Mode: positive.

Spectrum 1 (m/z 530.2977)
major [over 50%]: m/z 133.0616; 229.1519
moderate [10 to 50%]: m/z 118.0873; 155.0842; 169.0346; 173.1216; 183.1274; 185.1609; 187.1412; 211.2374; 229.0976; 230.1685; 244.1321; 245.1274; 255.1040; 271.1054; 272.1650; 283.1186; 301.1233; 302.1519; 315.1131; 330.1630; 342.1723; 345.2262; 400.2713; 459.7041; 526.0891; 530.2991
Small ions: 118.0873 C5H12NO2+. No confident formula. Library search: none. RT = 4.5 min

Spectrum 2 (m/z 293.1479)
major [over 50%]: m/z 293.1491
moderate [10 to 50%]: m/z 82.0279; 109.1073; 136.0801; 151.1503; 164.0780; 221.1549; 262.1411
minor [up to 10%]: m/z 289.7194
Formula candidates: C15H21N2O4+ 0.14. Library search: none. RT = 4.7 min

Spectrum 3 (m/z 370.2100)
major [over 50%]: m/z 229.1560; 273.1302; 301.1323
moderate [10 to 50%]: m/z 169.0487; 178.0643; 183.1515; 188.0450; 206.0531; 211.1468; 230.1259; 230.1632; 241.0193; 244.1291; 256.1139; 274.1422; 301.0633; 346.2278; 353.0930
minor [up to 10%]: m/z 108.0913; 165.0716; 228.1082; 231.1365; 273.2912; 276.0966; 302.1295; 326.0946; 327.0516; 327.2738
Formula candidates: C21H28N3O3+ 0.12. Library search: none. RT = 4.6 min

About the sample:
Organism: Staphylococcus epidermidis
Mass spectrometer: maXis
Setting: healthy human skin isolate
Material: bacterial culture supernatant extract
Extract: methanol
Medium: Tryptic Soy Broth
Data set: Staphylococcus healthy skin isolates
Repository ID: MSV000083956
